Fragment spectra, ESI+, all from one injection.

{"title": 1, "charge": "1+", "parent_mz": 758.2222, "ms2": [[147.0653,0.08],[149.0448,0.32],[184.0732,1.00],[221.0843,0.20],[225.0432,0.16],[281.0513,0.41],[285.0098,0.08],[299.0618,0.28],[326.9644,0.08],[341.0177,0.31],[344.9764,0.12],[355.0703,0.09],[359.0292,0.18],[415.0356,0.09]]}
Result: By mass alone: 149.0448 C5H9O5+, 147.0653 C6H11O4+. tR 43.7 min.

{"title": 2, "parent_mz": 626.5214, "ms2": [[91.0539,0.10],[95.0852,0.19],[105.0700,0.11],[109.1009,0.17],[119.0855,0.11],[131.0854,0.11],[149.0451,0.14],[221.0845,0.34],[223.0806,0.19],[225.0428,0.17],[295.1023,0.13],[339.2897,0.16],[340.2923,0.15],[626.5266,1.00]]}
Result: By mass alone: 131.0854 C10H11+, 119.0855 C9H11+, 109.1009 C8H13+, 105.0700 C8H9+, 95.0852 C7H11+, 91.0539 C7H7+. tR 43.7 min.

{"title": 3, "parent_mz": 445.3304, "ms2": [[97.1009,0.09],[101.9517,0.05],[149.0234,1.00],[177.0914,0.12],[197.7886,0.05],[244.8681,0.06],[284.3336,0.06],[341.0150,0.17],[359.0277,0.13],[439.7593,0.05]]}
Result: Best ion formula, uncertain: C28H45O4+. This scan alone may not settle the call. Confidence 0.87. tR 43.8 min.
Possible structures for C28H44O4 [M+H]+ (probability): CCCCCCC=CCCOC(=O)c1ccccc1C(=O)OCCCCCCCCCC (in silico): 9%; CC1CCC(C(C)C)C(OC(=O)C2=CCC(C(=O)OC3CC(C)CCC3C(C)C)=CC2)C1: 3%; none of these: 88%
Peak formulas, by exact mass: 177.0914 = C11H13O2+; 149.0234 = C8H5O3+; 97.1009 = C7H13+

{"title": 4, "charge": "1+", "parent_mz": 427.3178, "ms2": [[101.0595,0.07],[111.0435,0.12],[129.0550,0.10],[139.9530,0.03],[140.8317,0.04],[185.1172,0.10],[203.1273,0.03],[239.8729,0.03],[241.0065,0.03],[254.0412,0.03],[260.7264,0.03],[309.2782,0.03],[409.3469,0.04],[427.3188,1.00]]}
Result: By mass alone: 129.0550 C6H9O3+, 101.0595 C5H9O2+. tR 44.0 min.

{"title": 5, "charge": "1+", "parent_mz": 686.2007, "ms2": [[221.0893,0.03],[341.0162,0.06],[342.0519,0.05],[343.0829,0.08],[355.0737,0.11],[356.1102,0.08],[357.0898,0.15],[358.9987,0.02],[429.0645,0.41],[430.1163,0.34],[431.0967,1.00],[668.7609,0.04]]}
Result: Reads as siloxane background ion. This scan alone may not settle the call. Confidence 0.93. tR 44.9 min.

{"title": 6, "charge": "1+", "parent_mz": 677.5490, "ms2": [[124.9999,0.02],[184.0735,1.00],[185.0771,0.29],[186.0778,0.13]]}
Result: Reads as inorganic or metal-containing ion. This scan alone may not settle the call. Confidence 0.78. tR 44.9 min.

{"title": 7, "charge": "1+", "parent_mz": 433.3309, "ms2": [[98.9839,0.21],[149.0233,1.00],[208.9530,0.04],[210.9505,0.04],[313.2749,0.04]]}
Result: Best ion formula, uncertain: C27H45O4+. Confidence 0.58. tR 45.2 min.
Possible structures for C27H44O4 [M+H]+ (probability): 2-O-decyl 1-O-nonyl benzene-1,2-dicarboxylate, CCCCCCCCCCOC(=O)c1ccccc1C(=O)OCCCCCCCCC: 16%; none of these: 84%
Peak formulas, by exact mass: 149.0233 = C8H5O3+

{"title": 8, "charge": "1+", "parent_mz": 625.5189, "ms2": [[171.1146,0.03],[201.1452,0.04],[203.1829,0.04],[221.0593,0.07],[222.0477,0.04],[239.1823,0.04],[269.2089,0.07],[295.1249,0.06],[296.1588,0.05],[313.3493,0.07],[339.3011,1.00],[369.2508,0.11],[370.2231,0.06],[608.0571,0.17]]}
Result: Composition C41H69O4+; not identified further. This scan alone may not settle the call. Much of the strong signal is not assigned to this ion. tR 45.4 min.

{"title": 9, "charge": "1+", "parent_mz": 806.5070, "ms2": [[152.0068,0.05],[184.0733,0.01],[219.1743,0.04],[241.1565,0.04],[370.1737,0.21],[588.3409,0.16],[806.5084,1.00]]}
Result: Tentatively CC(C)Cc1cc(Cn2c(=O)n(Cc3cc(CC(C)C)c(O)c(C(C)(C)C)c3)c(=O)n(Cc3cc(CC(C)C)c(O)c(C(C)(C)C)c3)c2=O)cc(C(C)(C)C)c1O or a related isomer (C48H69N3O6, [M+Na]+). Confidence 0.51. tR 45.4 min.
Possible structures for C48H69N3O6 [M+Na]+ (probability): Irganox 3114, CC(C)(C)c1cc(Cn2c(=O)n(Cc3cc(C(C)(C)C)c(O)c(C(C)(C)C)c3)c(=O)n(Cc3cc(C(C)(C)C)c(O)c(C(C)(C)C)c3)c2=O)cc(C(C)(C)C)c1O: 30%; CC(C)Cc1cc(Cn2c(=O)n(Cc3cc(CC(C)C)c(O)c(C(C)(C)C)c3)c(=O)n(Cc3cc(CC(C)C)c(O)c(C(C)(C)C)c3)c2=O)cc(C(C)(C)C)c1O: 3%; none of these: 67%
Peak formulas, by exact mass: 806.5084 = C48H69N3NaO6+ precursor; 370.1737 = C18H25N3NaO4+; 241.1565 = C15H22NaO+; 219.1743 = C15H23O+; 184.0733 = C10H11NNaO+; 152.0068 = C3H3N3NaO3+

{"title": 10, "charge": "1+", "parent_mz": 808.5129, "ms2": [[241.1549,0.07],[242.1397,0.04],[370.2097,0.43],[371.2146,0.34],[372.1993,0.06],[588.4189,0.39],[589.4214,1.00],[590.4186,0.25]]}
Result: Best ion formula, uncertain: C48H69N3NaO6+. What was isolated is the M+2 isotope of that ion. Confidence 0.55. tR 45.6 min.

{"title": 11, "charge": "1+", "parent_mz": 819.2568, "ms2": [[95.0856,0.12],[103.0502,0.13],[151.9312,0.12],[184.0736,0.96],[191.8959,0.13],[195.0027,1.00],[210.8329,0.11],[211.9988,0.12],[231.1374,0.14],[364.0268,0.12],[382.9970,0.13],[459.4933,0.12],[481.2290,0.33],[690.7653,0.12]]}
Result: By mass alone: 103.0502 C3H7N2O2+, 95.0856 C7H11+. tR 45.9 min.

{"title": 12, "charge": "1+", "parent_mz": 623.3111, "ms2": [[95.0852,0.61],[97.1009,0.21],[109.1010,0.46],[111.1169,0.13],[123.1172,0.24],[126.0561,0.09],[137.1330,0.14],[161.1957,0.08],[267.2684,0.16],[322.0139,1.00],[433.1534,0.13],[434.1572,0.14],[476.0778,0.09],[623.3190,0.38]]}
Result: By mass alone: 137.1330 C10H17+, 123.1172 C9H15+, 111.1169 C8H15+, 109.1010 C8H13+, 97.1009 C7H13+, 95.0852 C7H11+. tR 46.0 min.

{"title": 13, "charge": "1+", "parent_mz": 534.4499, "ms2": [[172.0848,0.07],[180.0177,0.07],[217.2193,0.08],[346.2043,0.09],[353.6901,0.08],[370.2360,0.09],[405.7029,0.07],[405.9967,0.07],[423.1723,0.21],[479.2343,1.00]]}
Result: Best ion formula, uncertain: C33H60NO4+. This scan alone may not settle the call. Much of the strong signal is not assigned to this ion. tR 46.1 min.

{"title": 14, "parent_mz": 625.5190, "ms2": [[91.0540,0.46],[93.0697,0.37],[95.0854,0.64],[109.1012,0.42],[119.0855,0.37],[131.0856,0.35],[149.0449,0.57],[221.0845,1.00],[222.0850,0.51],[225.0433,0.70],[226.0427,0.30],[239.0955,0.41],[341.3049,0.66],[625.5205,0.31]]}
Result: By mass alone: 131.0856 C10H11+, 119.0855 C9H11+, 109.1012 C8H13+, 95.0854 C7H11+, 93.0697 C7H9+, 91.0540 C7H7+. tR 46.3 min.

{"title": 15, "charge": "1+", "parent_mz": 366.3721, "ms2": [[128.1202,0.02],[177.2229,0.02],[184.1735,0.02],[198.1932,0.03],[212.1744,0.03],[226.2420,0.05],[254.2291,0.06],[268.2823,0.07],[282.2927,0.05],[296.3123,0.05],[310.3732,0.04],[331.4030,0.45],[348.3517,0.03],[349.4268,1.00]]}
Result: Composition C24H48NO+; not identified further. This scan alone may not settle the call. Much of the strong signal is not assigned to this ion. tR 46.6 min.

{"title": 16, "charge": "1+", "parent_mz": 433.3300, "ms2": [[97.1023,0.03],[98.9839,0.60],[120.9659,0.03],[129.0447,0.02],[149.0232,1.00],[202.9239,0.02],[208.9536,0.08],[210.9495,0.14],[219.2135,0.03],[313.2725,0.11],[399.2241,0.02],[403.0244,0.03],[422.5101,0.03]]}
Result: Best ion formula, uncertain: C27H45O4+. Confidence 0.58. tR 46.6 min.
Possible structures for C27H44O4 [M+H]+ (probability): 2-O-decyl 1-O-nonyl benzene-1,2-dicarboxylate, CCCCCCCCCCOC(=O)c1ccccc1C(=O)OCCCCCCCCC: 16%; none of these: 84%
Peak formulas, by exact mass: 313.2725 = C19H37O3+ loss of C8H8O; 149.0232 = C8H5O3+

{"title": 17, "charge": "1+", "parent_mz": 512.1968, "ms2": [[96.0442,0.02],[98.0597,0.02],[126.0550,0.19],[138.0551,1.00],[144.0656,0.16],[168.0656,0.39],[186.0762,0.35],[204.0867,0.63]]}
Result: Tentatively globo-H, CC(=O)NC1C(O)OC(CO)C(O)C1OC1OC(CO)C(O)C(O)C1OC1OC(C)C(O)C(O)C1O or a related isomer (C20H35NO15, [M+H-H2O]+). Confidence 0.52. tR 47.0 min.
Possible structures for C20H35NO15 [M+H-H2O]+ (probability): globo-H, CC(=O)NC1C(O)OC(CO)C(O)C1OC1OC(CO)C(O)C(O)C1OC1OC(C)C(O)C(O)C1O: 31%; Glycan Le-X Trisaccharide, CC(=O)NC1C(O)OC(CO)C(OC2OC(CO)C(O)C(O)C2O)C1OC1OC(C)C(O)C(O)C1O: 8%; Glycan Le-A Trisaccharide, CC(=O)NC1C(O)OC(CO)C(OC2OC(C)C(O)C(O)C2O)C1OC1OC(CO)C(O)C(O)C1O: 6%; none of these: 55%
Peak formulas, by exact mass: 204.0867 = C8H14NO5+; 186.0762 = C8H12NO4+; 168.0656 = C8H10NO3+; 144.0656 = C6H10NO3+; 138.0551 = C7H8NO2+; 126.0550 = C6H8NO2+

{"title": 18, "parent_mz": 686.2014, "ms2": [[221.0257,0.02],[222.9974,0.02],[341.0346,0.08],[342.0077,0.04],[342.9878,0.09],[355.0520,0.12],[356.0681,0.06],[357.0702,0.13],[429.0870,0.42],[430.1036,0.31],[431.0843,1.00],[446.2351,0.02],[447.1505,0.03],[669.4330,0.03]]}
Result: Reads as siloxane background ion. This scan alone may not settle the call. Confidence 0.93. tR 47.1 min.

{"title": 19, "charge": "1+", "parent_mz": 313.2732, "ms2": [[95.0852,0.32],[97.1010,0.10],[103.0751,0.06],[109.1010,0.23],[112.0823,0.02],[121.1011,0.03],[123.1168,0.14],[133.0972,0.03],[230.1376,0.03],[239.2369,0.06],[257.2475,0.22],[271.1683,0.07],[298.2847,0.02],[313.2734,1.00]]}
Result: Likely the lipid MG 16:0 (C19H38O4, [M+H-H2O]+). Confidence 0.71. tR 47.3 min.
Peak formulas, by exact mass: 313.2734 = C19H37O3+ precursor; 257.2475 = C16H33O2+ loss of C3H4O; 239.2369 = C16H31O+ loss of C3H6O2; 123.1168 = C9H15+ loss of C10H22O3; 121.1011 = C9H13+ loss of C10H24O3; 109.1010 = C8H13+; 103.0751 = C5H11O2+; 97.1010 = C7H13+; 95.0852 = C7H11+

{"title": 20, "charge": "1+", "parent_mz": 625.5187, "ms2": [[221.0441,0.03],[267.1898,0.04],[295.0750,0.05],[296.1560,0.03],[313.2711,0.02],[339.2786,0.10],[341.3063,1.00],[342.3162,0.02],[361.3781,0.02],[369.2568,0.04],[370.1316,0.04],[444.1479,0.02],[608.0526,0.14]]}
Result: Best ion formula, uncertain: C41H69O4+. This scan alone may not settle the call. Confidence 0.77. tR 47.4 min.
Peak formulas, by exact mass: 341.3063 = C21H41O3+

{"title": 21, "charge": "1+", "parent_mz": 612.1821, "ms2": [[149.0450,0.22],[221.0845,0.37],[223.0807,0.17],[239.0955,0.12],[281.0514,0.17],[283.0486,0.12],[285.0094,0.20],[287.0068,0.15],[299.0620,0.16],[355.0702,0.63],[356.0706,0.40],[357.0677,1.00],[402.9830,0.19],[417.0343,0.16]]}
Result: Unassigned. tR 47.5 min.

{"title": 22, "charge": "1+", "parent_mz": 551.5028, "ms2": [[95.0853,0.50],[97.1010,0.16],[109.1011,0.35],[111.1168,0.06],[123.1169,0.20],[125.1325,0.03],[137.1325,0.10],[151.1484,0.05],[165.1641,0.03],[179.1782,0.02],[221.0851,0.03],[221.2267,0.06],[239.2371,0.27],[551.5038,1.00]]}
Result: Composition C35H67O4+; not identified further. Confidence 1.00. tR 48.1 min.
Peak formulas, by exact mass: 551.5038 = C35H67O4+ precursor; 239.2371 = C16H31O+; 221.2267 = C16H29+; 165.1641 = C12H21+; 151.1484 = C11H19+; 137.1325 = C10H17+; 125.1325 = C9H17+; 123.1169 = C9H15+; 111.1168 = C8H15+; 109.1011 = C8H13+; 97.1010 = C7H13+; 95.0853 = C7H11+

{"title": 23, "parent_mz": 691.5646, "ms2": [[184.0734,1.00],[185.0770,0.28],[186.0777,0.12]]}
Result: Reads as inorganic or metal-containing ion. This scan alone may not settle the call. Confidence 0.77. tR 48.2 min.

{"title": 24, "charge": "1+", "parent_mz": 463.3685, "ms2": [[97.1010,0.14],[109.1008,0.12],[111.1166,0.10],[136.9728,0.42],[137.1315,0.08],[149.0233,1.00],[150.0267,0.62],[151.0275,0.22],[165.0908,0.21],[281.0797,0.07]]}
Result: By mass alone: 111.1166 C8H15+, 109.1008 C8H13+, 97.1010 C7H13+. tR 48.5 min.

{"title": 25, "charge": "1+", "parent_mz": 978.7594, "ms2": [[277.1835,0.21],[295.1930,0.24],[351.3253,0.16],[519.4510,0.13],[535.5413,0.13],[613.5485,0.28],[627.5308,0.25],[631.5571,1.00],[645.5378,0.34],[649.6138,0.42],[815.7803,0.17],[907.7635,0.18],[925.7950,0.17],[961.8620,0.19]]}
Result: Best ion formula, uncertain: C57H104NO11+. This scan alone may not settle the call. tR 49.4 min.

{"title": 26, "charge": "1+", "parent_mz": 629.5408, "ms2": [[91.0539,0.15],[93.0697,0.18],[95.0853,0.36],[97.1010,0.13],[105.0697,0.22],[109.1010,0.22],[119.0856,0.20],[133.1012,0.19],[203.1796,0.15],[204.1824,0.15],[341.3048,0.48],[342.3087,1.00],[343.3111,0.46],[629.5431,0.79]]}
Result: Best ion formula, uncertain: C41H71O4+. What was isolated is the M+2 isotope of that ion. Confidence 0.65. tR 49.6 min.

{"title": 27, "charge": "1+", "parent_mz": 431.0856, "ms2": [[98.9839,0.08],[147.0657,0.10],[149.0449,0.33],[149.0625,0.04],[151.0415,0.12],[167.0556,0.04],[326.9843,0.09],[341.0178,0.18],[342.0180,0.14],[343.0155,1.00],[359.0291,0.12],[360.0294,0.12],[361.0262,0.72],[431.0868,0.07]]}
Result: Reads as metal adduct ion. Confidence 0.54. tR 50.3 min.

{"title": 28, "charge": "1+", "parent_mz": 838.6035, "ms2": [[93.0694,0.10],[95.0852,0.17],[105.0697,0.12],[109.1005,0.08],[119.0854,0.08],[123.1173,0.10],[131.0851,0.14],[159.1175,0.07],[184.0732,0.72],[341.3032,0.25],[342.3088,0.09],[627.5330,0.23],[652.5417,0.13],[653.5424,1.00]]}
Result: By mass alone: 159.1175 C12H15+, 131.0851 C10H11+, 123.1173 C9H15+, 119.0854 C9H11+, 109.1005 C8H13+, 105.0697 C8H9+, 95.0852 C7H11+, 93.0694 C7H9+. tR 50.4 min.

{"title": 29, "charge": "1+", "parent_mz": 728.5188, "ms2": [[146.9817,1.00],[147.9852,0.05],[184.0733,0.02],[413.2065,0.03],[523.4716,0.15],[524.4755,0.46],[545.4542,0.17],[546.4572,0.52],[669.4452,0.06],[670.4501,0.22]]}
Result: C38H76NNaO8P+; most likely C38H76NO8P as [M+Na]+. No structure assigned. Confidence 0.86. tR 51.4 min.
Peak formulas, by exact mass: 669.4452 = C35H67NaO8P+ loss of C3H9N; 545.4542 = C33H62NaO4+ loss of C5H14NO4P; 146.9817 = C2H5NaO4P+

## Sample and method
Source: Homo sapiens
MS platform: LTQ Orbitrap Velos
Run details: method: lipidomics, positive mode; material: Calu-3 2B4 cells; treatment: mock infection; time: 3 hours
Title: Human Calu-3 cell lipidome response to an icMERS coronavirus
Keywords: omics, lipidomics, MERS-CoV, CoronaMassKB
